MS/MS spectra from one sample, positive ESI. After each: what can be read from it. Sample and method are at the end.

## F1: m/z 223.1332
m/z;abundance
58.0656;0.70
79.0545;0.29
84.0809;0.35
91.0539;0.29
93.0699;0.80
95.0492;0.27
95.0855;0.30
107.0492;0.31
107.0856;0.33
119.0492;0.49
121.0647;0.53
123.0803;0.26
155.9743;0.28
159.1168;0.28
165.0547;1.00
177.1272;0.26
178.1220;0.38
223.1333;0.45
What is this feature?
Mass differences fit CH2O2 to 177.1272, CH2O2 + H2O to 159.1168. Small ions: 159.1168 C12H15+, 107.0856 C8H11+, 95.0855 C7H11+, 93.0699 C7H9+, 91.0539 C7H7+, 84.0809 C5H10N+, 79.0545 C6H7+, 58.0656 C3H8N+. Eluted at 133 s.

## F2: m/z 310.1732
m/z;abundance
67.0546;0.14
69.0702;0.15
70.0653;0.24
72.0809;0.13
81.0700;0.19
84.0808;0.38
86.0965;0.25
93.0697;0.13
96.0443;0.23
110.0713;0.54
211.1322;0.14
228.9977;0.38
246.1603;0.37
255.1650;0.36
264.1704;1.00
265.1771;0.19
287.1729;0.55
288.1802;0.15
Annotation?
Small ions: 93.0697 C7H9+, 86.0965 C5H12N+, 84.0808 C5H10N+, 81.0700 C6H9+, 72.0809 C4H10N+, 70.0653 C4H8N+, 69.0702 C5H9+, 67.0546 C5H7+. Eluted at 133 s.

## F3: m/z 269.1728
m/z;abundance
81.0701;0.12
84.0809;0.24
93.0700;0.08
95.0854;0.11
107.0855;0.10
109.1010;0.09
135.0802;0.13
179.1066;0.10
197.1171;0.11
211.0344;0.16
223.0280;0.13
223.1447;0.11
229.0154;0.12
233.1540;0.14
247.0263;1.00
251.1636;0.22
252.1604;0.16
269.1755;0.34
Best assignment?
Mass differences fit H2O to 251.1636. Small ions: 109.1010 C8H13+, 107.0855 C8H11+, 95.0854 C7H11+, 84.0809 C5H10N+. Eluted at 134 s.

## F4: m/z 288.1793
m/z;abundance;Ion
70.0654;0.48;
81.0700;0.44;C6H9+
84.0810;0.86;
86.0966;0.41;
95.0855;0.37;C7H11+
107.0491;0.40;C7H7O+
107.0856;0.38;C8H11+
128.0706;0.95;
133.1011;0.42;C10H13+
150.0911;0.44;C9H12NO+
156.0658;0.45;C7H10NO3+
174.0763;0.64;C7H12NO4+
179.1062;0.38;C11H15O2+
193.1226;0.41;C12H17O2+ (C2H9NO3 lost)
223.0280;0.41;
226.1448;0.35;C12H20NO3+ (C2H6O2 lost)
228.9978;0.68;
251.1642;1.00;
What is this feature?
Tentative composition C14H26NO5+. A better scan would help confirm this. Eluted at 134 s.

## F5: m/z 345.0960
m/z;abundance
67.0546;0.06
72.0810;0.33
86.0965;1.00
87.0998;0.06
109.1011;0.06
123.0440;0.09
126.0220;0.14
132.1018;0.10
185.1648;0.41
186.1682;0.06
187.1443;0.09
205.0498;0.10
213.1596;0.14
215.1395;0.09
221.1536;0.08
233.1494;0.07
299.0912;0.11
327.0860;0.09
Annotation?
Mass differences fit CH2O2 to 299.0912. Small ions: 109.1011 C8H13+, 86.0965 C5H12N+, 72.0810 C4H10N+, 67.0546 C5H7+. Candidate ion formulas, none certain: C10H21N2O9S+ (score 0.18, explains 72%). Eluted at 136 s.

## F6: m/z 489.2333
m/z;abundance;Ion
70.0654;0.66;C4H8N+
72.0810;0.06;C4H10N+
84.0810;0.06;C5H10N+
86.0966;0.10;C5H12N+
103.0389;0.05;C4H7O3+
107.0490;0.06;C7H7O+
112.0870;0.11;C5H10N3+
113.0709;0.28;C5H9N2O+
129.1134;0.05;C5H13N4+
219.0653;0.09;
255.1010;0.14;C16H15O3+
297.1113;0.19;C18H17O4+
354.1693;0.05;C21H24NO4+
394.1641;0.06;C23H24NO5+ (CH9N3O2 lost)
409.1741;0.05;
471.2237;0.13;C24H31N4O6+ (H2O lost)
472.2255;0.04;
489.2340;1.00;C24H33N4O7+ precursor
Which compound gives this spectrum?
Ion C24H33N4O7+, likely [M+H]+ of C24H32N4O7; structure open. A better scan would help confirm this. Eluted at 137 s.

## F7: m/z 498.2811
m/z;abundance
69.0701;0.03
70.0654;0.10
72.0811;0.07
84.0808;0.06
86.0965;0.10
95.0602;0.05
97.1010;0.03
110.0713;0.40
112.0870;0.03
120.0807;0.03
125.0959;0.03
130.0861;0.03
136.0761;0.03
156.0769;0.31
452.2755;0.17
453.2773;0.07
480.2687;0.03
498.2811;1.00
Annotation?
Mass differences fit CH2O2 to 452.2755. Candidate ion formulas, none certain: C24H40N3O8+ (score 0.67, explains 95%). Top candidate: [M+H]+ of C24H39N3O8. Assuming C24H40N3O8+: peaks explained: 480.2687 C24H38N3O7+, 452.2755 C23H38N3O6+, 156.0769 C6H10N3O2+, 136.0761 C8H10NO+, 130.0861 C6H12NO2+, 125.0959 C8H13O+, 120.0807 C8H10N+, 112.0870 C5H10N3+, 110.0713 C5H8N3+, 97.1010 C7H13+, 95.0602 C5H7N2+, 86.0965 C5H12N+, 84.0808 C5H10N+, 72.0811 C4H10N+, 70.0654 C4H8N+, 69.0701 C5H9+. Eluted at 137 s.

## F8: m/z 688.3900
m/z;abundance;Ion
70.0654;0.12;C4H8N+
72.0811;0.31;C4H10N+
84.0445;0.06;C4H6NO+
86.0965;1.00;C5H12N+
87.0998;0.06;
101.0710;0.07;C4H9N2O+
131.1179;0.35;C6H15N2O+
136.0755;0.04;C8H10NO+
159.1127;0.05;C7H15N2O2+
199.0713;0.07;C8H11N2O4+
208.0965;0.07;C11H14NO3+
225.1233;0.15;C11H17N2O3+
242.1499;0.35;C11H20N3O3+
243.1524;0.04;
258.1073;0.07;
298.1395;0.10;
371.1917;0.11;
539.2814;0.05;C24H39N6O8+
What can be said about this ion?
Ion C30H54N7O11+, likely [M+H]+ of C30H53N7O11; structure open. Class: Carboxylic acids and derivatives. Eluted at 137 s.

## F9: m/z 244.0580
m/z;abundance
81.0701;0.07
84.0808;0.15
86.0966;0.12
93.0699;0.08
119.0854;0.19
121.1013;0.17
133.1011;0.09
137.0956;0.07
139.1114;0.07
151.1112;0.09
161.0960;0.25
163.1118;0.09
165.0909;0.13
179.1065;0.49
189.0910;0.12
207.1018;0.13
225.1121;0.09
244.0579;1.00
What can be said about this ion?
Composition C11H11NNaO4+; not identified further. Another ion of the same compound would help confirm this. Some main peaks are unassigned, so the spectrum may be mixed. Eluted at 138 s.

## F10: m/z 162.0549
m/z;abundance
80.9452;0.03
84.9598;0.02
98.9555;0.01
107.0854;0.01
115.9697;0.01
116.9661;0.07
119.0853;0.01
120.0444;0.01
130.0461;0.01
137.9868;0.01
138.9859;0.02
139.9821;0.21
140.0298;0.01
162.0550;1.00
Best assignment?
Tentative composition C9H8NO2+. Possibly formed in the source. Eluted at 138 s.

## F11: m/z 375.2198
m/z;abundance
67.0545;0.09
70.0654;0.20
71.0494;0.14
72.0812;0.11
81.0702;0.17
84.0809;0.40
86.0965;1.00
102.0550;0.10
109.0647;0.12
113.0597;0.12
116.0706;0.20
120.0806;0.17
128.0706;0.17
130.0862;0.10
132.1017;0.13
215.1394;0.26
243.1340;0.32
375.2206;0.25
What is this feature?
Small ions: 120.0806 C8H10N+, 116.0706 C5H10NO2+, 102.0550 C4H8NO2+, 86.0965 C5H12N+, 84.0809 C5H10N+, 81.0702 C6H9+, 72.0812 C4H10N+, 71.0494 C4H7O+, 70.0654 C4H8N+, 67.0545 C5H7+. Eluted at 139 s.

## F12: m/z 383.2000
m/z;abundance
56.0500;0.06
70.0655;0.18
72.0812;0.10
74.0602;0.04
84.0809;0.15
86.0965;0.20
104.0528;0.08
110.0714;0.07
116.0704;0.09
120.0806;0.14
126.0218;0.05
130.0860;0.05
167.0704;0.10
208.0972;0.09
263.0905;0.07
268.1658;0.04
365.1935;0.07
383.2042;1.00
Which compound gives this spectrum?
Small ions: 120.0806 C8H10N+, 116.0704 C5H10NO2+, 86.0965 C5H12N+, 84.0809 C5H10N+, 74.0602 C3H8NO+, 72.0812 C4H10N+, 70.0655 C4H8N+, 56.0500 C3H6N+. Candidate ion formulas, none certain: C19H31N2O4S+ (score 0.17, explains 83%). Eluted at 139 s.

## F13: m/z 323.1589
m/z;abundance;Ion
67.0546;0.02;
81.0700;0.04;
86.0965;0.04;
95.0855;0.02;
97.0647;0.03;
124.0756;0.23;C7H10NO+
125.0792;0.02;
136.0619;0.06;
136.0757;0.11;C8H10NO+
149.1324;0.02;
159.1170;0.02;
164.0706;1.00;C9H10NO2+
165.0741;0.10;
177.1275;0.02;
182.0811;0.86;C9H12NO3+
183.0845;0.09;
195.1378;0.07;C12H19O2+
213.1485;0.06;C12H21O3+
Which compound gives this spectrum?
Tentative composition C16H23N2O5+. Eluted at 139 s.

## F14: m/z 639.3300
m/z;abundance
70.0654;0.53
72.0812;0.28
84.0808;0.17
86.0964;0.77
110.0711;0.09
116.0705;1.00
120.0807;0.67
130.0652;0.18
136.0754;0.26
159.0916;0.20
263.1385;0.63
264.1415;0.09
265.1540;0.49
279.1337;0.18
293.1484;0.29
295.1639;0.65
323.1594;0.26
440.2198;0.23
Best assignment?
Small ions: 159.0916 C10H11N2+, 130.0652 C9H8N+, 120.0807 C8H10N+, 116.0705 C5H10NO2+, 86.0964 C5H12N+, 84.0808 C5H10N+, 72.0812 C4H10N+, 70.0654 C4H8N+. Eluted at 140 s.

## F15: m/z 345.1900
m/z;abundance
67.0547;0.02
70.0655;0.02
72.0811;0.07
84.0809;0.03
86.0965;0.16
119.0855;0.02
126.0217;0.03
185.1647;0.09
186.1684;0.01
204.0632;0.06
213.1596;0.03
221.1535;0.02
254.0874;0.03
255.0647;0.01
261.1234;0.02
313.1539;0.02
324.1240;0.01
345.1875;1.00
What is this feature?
Small ions: 119.0855 C9H11+, 86.0965 C5H12N+, 84.0809 C5H10N+, 72.0811 C4H10N+, 70.0655 C4H8N+, 67.0547 C5H7+. Eluted at 140 s.

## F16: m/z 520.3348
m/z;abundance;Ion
70.0655;0.25;
72.0810;0.12;
84.0446;0.05;
84.0807;0.11;
86.0965;0.18;
87.0442;0.09;C4H7O2+
89.0597;1.00;C4H9O2+
110.0712;0.09;
116.0705;0.06;
120.0806;0.07;
129.1021;0.06;
130.0861;0.07;
133.0859;0.69;C6H13O3+
136.0757;0.10;
156.0768;0.05;
177.1124;0.16;C8H17O4+
257.0890;0.06;
503.3064;0.06;C22H47O12+ (NH3 lost)
What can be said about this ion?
Tentative composition C22H50NO12+. Class: Organooxygen compounds. Eluted at 141 s.

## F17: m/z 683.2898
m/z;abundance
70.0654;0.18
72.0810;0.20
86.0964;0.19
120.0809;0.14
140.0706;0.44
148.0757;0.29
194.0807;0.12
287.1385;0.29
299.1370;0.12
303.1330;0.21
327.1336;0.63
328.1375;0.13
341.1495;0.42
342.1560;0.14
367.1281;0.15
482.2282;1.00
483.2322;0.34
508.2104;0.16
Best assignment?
Small ions: 120.0809 C8H10N+, 86.0964 C5H12N+, 72.0810 C4H10N+, 70.0654 C4H8N+. Eluted at 141 s.

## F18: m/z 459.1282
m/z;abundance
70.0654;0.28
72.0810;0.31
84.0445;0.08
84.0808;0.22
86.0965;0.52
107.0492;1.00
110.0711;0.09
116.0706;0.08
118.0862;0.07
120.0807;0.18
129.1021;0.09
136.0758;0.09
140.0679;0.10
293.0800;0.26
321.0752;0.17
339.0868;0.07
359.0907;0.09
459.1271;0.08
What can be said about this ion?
Small ions: 120.0807 C8H10N+, 118.0862 C5H12NO2+, 116.0706 C5H10NO2+, 86.0965 C5H12N+, 84.0808 C5H10N+, 84.0445 C4H6NO+, 72.0810 C4H10N+, 70.0654 C4H8N+. Eluted at 141 s.

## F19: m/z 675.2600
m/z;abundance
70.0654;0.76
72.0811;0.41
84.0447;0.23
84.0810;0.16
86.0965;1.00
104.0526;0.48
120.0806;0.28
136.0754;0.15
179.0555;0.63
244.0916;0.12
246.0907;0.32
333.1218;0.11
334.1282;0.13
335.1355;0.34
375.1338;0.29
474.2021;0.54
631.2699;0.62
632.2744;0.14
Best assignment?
Mass differences fit CO2 to 631.2699. Small ions: 120.0806 C8H10N+, 86.0965 C5H12N+, 84.0810 C5H10N+, 84.0447 C4H6NO+, 72.0811 C4H10N+, 70.0654 C4H8N+. Eluted at 142 s.

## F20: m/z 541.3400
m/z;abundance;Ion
70.0654;0.86;C4H8N+
72.0810;0.29;C4H10N+
84.0807;0.16;C5H10N+
86.0965;0.86;C5H12N+
88.0393;0.12;C3H6NO2+
100.0757;0.92;C5H10NO+
110.0712;0.13;C5H8N3+
136.0757;0.20;C8H10NO+
155.1178;0.10;C8H15N2O+
171.1492;0.28;C9H19N2O+
199.1805;0.22;C11H23N2O+
200.1391;0.36;C9H18N3O2+
206.1175;0.49;C12H16NO2+
215.1391;1.00;C10H19N2O3+
227.1751;0.15;C12H23N2O2+
277.1903;0.13;C16H25N2O2+
316.1870;0.19;C14H26N3O5+
541.3390;0.63;C30H45N4O5+ precursor
What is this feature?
Ion C30H45N4O5+, likely [M+H]+ of C30H44N4O5; structure open. Class: Phenols. A better scan would help confirm this. Eluted at 142 s.
Ranked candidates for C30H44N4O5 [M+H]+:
CC(=O)NCCCNCCCCN(CCCNC(=O)CCc1ccc(O)cc1)C(=O)CCc1ccc(O)cc1 (in silico) (14%)
none of these (86%)

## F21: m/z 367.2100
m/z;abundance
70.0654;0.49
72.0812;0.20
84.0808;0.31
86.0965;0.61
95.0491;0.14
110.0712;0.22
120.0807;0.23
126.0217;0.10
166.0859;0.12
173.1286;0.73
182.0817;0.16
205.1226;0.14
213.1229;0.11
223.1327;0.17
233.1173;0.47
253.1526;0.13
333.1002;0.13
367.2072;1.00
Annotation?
Small ions: 120.0807 C8H10N+, 86.0965 C5H12N+, 84.0808 C5H10N+, 72.0812 C4H10N+, 70.0654 C4H8N+. Eluted at 143 s.

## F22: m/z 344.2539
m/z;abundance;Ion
70.0654;0.11;C4H8N+
72.0811;0.47;C4H10N+
81.0700;0.09;C6H9+
84.0809;0.17;C5H10N+
86.0965;1.00;C5H12N+
95.0854;0.06;C7H11+
97.0647;0.06;C6H9O+
107.0855;0.05;C8H11+
110.0711;0.05;C5H8N3+
115.0368;0.05;
185.1648;0.54;C10H21N2O+
186.1683;0.06;
199.1805;0.12;C11H23N2O+
213.1602;0.25;C11H21N2O2+
227.1750;0.06;C12H23N2O2+
245.1869;0.09;C12H25N2O3+ (C5H9NO lost)
255.0647;0.07;
297.0746;0.06;
What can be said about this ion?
[M+H]+ of C17H33N3O4; a weak lead is Val-Leu-Ile, CCC(C)C(NC(=O)C(CC(C)C)NC(=O)C(N)C(C)C)C(=O)O or something close to it. Class: Polypeptides. Eluted at 144 s.
Ranked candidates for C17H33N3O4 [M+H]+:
Val-Ile-Ile, CCC(C)C(NC(=O)C(NC(=O)C(N)C(C)C)C(C)CC)C(=O)O (6%)
Val-Ile-Leu, CCC(C)C(NC(=O)C(N)C(C)C)C(=O)NC(CC(C)C)C(=O)O (4%)
Val-Leu-Ile, CCC(C)C(NC(=O)C(CC(C)C)NC(=O)C(N)C(C)C)C(=O)O (3%)
none of these (87%)

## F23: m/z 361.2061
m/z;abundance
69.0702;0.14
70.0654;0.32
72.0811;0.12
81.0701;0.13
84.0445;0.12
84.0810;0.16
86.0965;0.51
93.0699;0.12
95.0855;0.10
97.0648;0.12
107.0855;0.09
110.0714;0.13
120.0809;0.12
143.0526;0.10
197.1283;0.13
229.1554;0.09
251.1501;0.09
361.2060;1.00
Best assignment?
Small ions: 120.0809 C8H10N+, 107.0855 C8H11+, 95.0855 C7H11+, 93.0699 C7H9+, 86.0965 C5H12N+, 84.0810 C5H10N+, 84.0445 C4H6NO+, 81.0701 C6H9+, 72.0811 C4H10N+, 70.0654 C4H8N+, 69.0702 C5H9+. Eluted at 144 s.

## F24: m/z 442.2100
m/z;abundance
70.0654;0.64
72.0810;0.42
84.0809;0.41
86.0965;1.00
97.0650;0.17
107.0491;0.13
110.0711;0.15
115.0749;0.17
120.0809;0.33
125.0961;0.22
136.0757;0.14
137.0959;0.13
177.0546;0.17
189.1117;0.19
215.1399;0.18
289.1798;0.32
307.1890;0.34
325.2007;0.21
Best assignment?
Small ions: 120.0809 C8H10N+, 86.0965 C5H12N+, 84.0809 C5H10N+, 72.0810 C4H10N+, 70.0654 C4H8N+. Eluted at 144 s.

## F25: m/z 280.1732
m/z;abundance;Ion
70.0654;0.12;
72.0811;0.13;
81.0700;0.11;C6H9+
84.0808;0.13;
120.0805;0.12;
121.1012;0.24;
135.1171;0.09;C10H15+
139.1120;0.13;C9H15O+
145.1010;0.09;C11H13+
163.1115;0.17;C11H15O+
181.1223;0.10;C11H17O2+ (CH9NO4 lost)
199.1112;0.09;
209.1166;0.09;C12H17O3+ (H9NO3 lost)
227.1275;0.25;C12H19O4+ (2 H2O + NH3 lost)
235.1078;0.26;
245.1381;1.00;C12H21O5+ (H2O + NH3 lost)
246.1411;0.16;
263.1267;0.11;
Identity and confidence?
Tentative composition C12H26NO6+. A better scan would help confirm this. Eluted at 144 s.

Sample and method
Species: Mus musculus
Acquired on: Q Exactive
Preparation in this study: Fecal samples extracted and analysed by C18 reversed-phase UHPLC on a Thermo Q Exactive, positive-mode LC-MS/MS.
Treatment: sleep disruption
Method: C18 RP UHPLC, Q Exactive, positive mode
Time: before sleep disruption
Latitude and longitude as deposited: 42.06 N, 87.67 W
Material: feces
Strain: C57BL/6N
Medium: regular chow diet
Data set: ONR MouseStudy
